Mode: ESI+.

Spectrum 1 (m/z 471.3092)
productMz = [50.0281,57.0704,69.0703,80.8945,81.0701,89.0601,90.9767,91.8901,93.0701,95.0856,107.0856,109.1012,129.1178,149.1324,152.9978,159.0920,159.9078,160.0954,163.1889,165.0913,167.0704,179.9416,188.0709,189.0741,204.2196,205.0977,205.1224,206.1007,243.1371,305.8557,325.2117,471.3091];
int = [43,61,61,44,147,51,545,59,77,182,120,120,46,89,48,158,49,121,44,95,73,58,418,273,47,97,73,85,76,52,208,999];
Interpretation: Small ions: 167.0704 C9H11O3+, 165.0913 C10H13O2+, 159.0920 C10H11N2+, 149.1324 C11H17+, 109.1012 C8H13+, 107.0856 C8H11+, 95.0856 C7H11+, 93.0701 C7H9+, 89.0601 C4H9O2+, 81.0701 C6H9+, 69.0703 C5H9+, 57.0704 C4H9+. Commonly read as 159.0920 (tryptophan immonium), though other structures fit. Retention time: 392 s.

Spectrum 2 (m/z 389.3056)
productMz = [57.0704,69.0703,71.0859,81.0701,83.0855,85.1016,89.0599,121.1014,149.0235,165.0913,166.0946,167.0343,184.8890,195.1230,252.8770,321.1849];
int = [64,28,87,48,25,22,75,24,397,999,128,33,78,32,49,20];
ann = ["C4H9+","","C5H11+","C6H9+","","","","","C8H5O3+","C10H13O2+","","","","","",""]
Interpretation: Ion C25H41O3+, likely [M+H]+ of C25H40O3; structure open. Class: Benzopyrans. Retention time: 392 s.
Candidates for C25H40O3 [M+H]+, with the chance of each: 45% CC(=O)C(C)CCCC(C)CCCC1(C)CCc2c(C)c(O)c(C)c(C)c2O1; 4% CCCCCCCCCCC1(C)CCc2c(C)c(OC(C)=O)c(C)c(C)c2O1; 3% Cc1c(C)c2c(c(C)c1O)CCC(C)(CCCC(C)CCCC(C)CC=O)O2 (in silico); 48% something else

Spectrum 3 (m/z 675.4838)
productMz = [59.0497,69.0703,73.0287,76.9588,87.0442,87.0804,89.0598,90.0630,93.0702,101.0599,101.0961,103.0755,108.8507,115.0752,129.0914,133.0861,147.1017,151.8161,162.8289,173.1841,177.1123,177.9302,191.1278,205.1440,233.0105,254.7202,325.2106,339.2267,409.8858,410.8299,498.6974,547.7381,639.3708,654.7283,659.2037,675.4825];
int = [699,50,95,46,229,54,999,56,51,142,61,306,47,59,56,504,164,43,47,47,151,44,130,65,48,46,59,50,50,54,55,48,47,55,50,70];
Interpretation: Tentative formulas, best first: C40H67O8+, score 0.84. If right, neutral C40H66O8, [M+H]+. Under C40H67O8+: peaks explained: 205.1440 C10H21O4+, 191.1278 C9H19O4+, 147.1017 C7H15O3+, 129.0914 C7H13O2+, 115.0752 C6H11O2+, 103.0755 C5H11O2+, 101.0961 C6H13O+, 101.0599 C5H9O2+, 93.0702 C7H9+, 87.0804 C5H11O+, 87.0442 C4H7O2+, 73.0287 C3H5O2+, 69.0703 C5H9+, 59.0497 C3H7O+. Retention time: 392 s.

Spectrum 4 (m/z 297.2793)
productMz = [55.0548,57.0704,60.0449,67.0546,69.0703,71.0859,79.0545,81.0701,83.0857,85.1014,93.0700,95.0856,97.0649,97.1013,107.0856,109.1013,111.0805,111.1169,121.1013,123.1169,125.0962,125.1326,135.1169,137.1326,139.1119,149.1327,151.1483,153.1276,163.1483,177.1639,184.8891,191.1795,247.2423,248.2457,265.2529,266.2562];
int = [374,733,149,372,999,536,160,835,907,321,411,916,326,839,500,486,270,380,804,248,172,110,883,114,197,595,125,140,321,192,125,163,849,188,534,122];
ann = ["C4H7+","C4H9+","","C5H7+","C5H9+","C5H11+","C6H7+","C6H9+","C6H11+","C6H13+","C7H9+","C7H11+","C6H9O+","C7H13+","C8H11+","C8H13+","C7H11O+","C8H15+","","C9H15+","C8H13O+","C9H17+","C10H15+","C10H17+","C9H15O+","C11H17+","C11H19+","C10H17O+","C12H19+","","","","C18H31+ (CH6O2 lost)","","C18H33O+ (CH4O lost)",""]
Interpretation: Tentatively the lipid FA 18:1 methyl ester (C19H36O2, [M+H]+). Retention time: 394 s.

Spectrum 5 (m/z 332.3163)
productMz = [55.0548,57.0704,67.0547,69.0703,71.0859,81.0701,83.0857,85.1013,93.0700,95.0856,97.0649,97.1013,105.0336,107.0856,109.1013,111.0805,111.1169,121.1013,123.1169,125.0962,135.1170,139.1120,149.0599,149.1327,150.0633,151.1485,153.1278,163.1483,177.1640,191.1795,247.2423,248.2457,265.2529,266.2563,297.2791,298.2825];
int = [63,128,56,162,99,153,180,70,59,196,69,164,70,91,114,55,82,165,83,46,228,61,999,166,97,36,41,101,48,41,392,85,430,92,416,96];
ann = ["C4H7+","C4H9+","C5H7+","C5H9+","C5H11+","C6H9+","C6H11+","C6H13+","C7H9+","C7H11+","C6H9O+","C7H13+","","C8H11+","C8H13+","C7H11O+","C8H15+","","C9H15+","C8H13O+","C10H15+","C9H15O+","","C11H17+","","","C10H17O+","C12H19+","C13H21+","","C18H31+ (CH11NO3 lost)","","C18H33O+ (CH9NO2 lost)","","C19H37O2+ (H2O + NH3 lost)",""]
Interpretation: Ion formula C19H42NO3+; adduct and structure open. Retention time: 394 s.

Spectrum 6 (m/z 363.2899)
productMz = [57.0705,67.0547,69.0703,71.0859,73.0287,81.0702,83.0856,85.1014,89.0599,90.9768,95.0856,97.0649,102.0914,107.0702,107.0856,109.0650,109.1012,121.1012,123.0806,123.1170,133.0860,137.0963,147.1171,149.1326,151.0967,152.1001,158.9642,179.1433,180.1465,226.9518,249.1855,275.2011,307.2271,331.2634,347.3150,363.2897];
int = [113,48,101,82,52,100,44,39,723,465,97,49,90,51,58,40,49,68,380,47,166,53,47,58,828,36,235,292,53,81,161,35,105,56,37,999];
ann = ["C4H9+","C5H7+","C5H9+","C5H11+","C3H5O2+","C6H9+","C6H11+","C6H13+","","","C7H11+","C6H9O+","","C4H11O3+","C8H11+","C7H9O+","C8H13+","","C8H11O+","C9H15+","","C9H13O+","C11H15+","C11H17+","","","","C12H19O+","","","C16H25O2+","C18H27O2+ (C5H12O lost)","C19H31O3+ (C4H8 lost)","C22H35O2+ (CH4O lost)","","precursor"]
Interpretation: Ion formula C23H39O3+; adduct and structure open. This scan alone may not settle the call. Retention time: 394 s.
Candidates for C23H38O3 [M+H]+, with the chance of each: 15% methyl 11-(3,4-dimethyl-5-pentylfuran-2-yl)undec-10-enoate, CCCCCc1oc(C=CCCCCCCCCC(=O)OC)c(C)c1C; 85% something else

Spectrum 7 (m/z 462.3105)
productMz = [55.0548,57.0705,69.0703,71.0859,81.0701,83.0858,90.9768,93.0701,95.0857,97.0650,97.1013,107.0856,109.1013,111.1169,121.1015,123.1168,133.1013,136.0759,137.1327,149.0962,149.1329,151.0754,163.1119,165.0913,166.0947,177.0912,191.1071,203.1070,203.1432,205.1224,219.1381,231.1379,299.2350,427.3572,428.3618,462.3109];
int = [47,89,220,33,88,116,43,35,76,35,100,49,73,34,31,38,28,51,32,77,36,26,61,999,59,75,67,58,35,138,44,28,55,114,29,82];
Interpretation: Small ions: 165.0913 C10H13O2+, 163.1119 C11H15O+, 149.0962 C10H13O+, 136.0759 C8H10NO+, 109.1013 C8H13+, 97.1013 C7H13+, 95.0857 C7H11+, 83.0858 C6H11+, 81.0701 C6H9+, 69.0703 C5H9+, 57.0705 C4H9+. Retention time: 395 s.

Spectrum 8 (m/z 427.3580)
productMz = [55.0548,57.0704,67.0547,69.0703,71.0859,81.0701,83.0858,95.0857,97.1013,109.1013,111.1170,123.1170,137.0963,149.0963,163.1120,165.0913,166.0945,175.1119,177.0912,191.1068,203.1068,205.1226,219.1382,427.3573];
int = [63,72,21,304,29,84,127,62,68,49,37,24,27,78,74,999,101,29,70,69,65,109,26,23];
ann = ["C4H7+","C4H9+","","C5H9+","","C6H9+","C6H11+","C7H11+","C7H13+","C8H13+","","","","C10H13O+","C11H15O+","C10H13O2+","","","C11H13O2+","C12H15O2+","C13H15O2+","C13H17O2+","","precursor"]
Interpretation: Ion C29H47O2+, likely [M+H]+ of C29H46O2; structure open. Class: Prenol lipids. Retention time: 395 s.
Candidates for C29H46O2 [M+H]+, with the chance of each: 49% CC(C)=CCCC(C)=CCCC(C)CCCC1(C)CCc2c(C)c(O)c(C)c(C)c2O1; 51% something else

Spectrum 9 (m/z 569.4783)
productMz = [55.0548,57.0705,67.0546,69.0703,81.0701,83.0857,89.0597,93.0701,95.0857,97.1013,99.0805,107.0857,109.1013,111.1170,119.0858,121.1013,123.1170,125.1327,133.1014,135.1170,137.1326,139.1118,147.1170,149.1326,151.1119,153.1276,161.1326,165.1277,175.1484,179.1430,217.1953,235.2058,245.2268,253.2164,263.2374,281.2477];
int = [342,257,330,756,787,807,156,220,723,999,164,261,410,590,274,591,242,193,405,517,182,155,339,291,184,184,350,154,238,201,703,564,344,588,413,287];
ann = ["C4H7+","C4H9+","C5H7+","C5H9+","C6H9+","C6H11+","","C7H9+","C7H11+","C7H13+","C6H11O+","C8H11+","C8H13+","C8H15+","C9H11+","","C9H15+","C9H17+","C10H13+","C10H15+","C10H17+","C9H15O+","C11H15+","C11H17+","C10H15O+","C10H17O+","C12H17+","C11H17O+","C13H19+","C12H19O+","C16H25+","C16H27O+","C18H29+","C16H29O2+","C18H31O+","C18H33O2+"]
Interpretation: Best ion formula, uncertain: C34H65O6+. Retention time: 396 s.

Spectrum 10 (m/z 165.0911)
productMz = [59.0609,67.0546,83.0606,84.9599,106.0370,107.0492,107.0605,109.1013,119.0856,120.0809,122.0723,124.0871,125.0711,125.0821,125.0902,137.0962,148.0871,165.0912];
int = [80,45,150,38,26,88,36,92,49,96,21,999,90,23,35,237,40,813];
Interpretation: Ion C10H13O2+, likely [M+H]+ of C10H12O2; structure open. Retention time: 397 s.

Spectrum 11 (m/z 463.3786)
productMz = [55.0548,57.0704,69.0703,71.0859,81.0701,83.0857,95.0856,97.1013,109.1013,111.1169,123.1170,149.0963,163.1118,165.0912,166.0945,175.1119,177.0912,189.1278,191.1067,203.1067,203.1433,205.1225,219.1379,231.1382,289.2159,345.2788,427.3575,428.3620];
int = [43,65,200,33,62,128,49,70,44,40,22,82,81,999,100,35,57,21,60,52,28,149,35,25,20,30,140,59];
ann = ["C4H7+","C4H9+","C5H9+","","C6H9+","C6H11+","C7H11+","C7H13+","C8H13+","","","C10H13O+","C11H15O+","C10H13O2+","","","C11H13O2+","","C12H15O2+","C13H15O2+","","C13H17O2+","","","","","C29H47O2+ (2 H2O lost)",""]
Interpretation: Tentatively Cc1c(C)c2c(c(C)c1O)CCC(C)(CCCC(C)CCCC(C)(O)CCCC(C)(C)O)O2 or a related isomer (C29H50O4, [M+H]+). Retention time: 398 s.
Candidates for C29H50O4 [M+H]+, with the chance of each: 15% Cc1c(C)c2c(c(C)c1O)CCC(C)(CCCC(C)CCCC(C)(O)CCCC(C)(C)O)O2; 5% Cc1c(C)c2c(c(C)c1O)CCC(C)(CCCC(C)CC(O)CC(C)CCCC(C)(C)O)O2; 80% something else

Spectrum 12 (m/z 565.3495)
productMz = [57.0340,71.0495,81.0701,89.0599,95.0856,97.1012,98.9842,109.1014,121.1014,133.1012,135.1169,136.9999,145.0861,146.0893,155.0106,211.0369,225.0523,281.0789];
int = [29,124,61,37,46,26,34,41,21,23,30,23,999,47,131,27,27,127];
ann = ["","C4H7O+","C6H9+","","C7H11+","","","C8H13+","","","","","C7H13O3+","","C3H8O5P+","","","C10H18O7P+"]
Interpretation: Best ion formula, uncertain: C28H54O9P+. Retention time: 399 s.

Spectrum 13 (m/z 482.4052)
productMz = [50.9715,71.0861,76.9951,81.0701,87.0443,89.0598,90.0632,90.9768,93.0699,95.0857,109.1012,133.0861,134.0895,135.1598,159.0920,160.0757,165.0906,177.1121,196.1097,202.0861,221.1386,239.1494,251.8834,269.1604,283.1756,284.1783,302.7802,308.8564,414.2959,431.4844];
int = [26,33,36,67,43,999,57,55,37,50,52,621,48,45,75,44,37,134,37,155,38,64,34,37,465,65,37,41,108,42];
ann = ["","","","C6H9+","C4H7O2+","","","","","C7H11+","C8H13+","","","","","","","","","","","C10H23O6+","","","C12H27O7+","","","","",""]
Interpretation: Ion C25H56NO7+, likely [M+NH4]+ of C25H52O7; structure open. Retention time: 400 s.
Candidates for C25H52O7 [M+NH4]+, with the chance of each: 13% CCCCCCCCCCCCCOCCOCCOCCOCCOCCOCCO; 7% CCCCCCCCCCCC(C)OCCOCCOCCOCCOCCOCCO (in silico); 80% something else

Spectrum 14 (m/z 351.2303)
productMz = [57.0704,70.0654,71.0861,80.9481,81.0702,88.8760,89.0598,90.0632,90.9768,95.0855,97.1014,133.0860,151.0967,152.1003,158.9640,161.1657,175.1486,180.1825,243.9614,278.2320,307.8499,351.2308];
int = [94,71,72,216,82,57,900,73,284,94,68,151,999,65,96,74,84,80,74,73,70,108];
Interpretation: Small ions: 151.0967 C6H15O4+, 133.0860 C6H13O3+, 97.1014 C7H13+, 95.0855 C7H11+, 89.0598 C4H9O2+, 81.0702 C6H9+, 71.0861 C5H11+, 70.0654 C4H8N+, 57.0704 C4H9+. Commonly read as 133.0860 (polyethylene glycol unit), 89.0598 (polyethylene glycol unit), though other structures fit. Retention time: 400 s.

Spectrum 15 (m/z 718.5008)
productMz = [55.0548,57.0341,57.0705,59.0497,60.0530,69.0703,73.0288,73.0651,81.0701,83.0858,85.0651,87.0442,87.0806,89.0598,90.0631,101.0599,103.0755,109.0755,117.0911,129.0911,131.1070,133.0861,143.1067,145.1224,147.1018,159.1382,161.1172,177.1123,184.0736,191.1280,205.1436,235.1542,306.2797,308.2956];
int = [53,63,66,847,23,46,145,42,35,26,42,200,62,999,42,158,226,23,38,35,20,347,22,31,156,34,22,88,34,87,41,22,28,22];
ann = ["C4H7+","C3H5O+","C4H9+","C3H7O+","","C5H9+","C3H5O2+","C4H9O+","","","C5H9O+","C4H7O2+","C5H11O+","","","C5H9O2+","C5H11O2+","","","","","","","","C7H15O3+","","","","","C9H19O4+","C10H21O4+","","",""]
Interpretation: Best ion formula, uncertain: C36H74NNaO9P+. This ion alone may not settle the call. Retention time: 401 s.

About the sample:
Sample origin: Mus musculus
MS platform: Q Exactive
Study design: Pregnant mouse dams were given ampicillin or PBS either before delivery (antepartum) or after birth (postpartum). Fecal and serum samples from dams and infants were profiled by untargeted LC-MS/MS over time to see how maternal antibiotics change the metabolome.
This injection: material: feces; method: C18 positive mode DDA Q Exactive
Dataset: Maternal Infant Mouse Antibiotics
Tags: antibiotics, milk
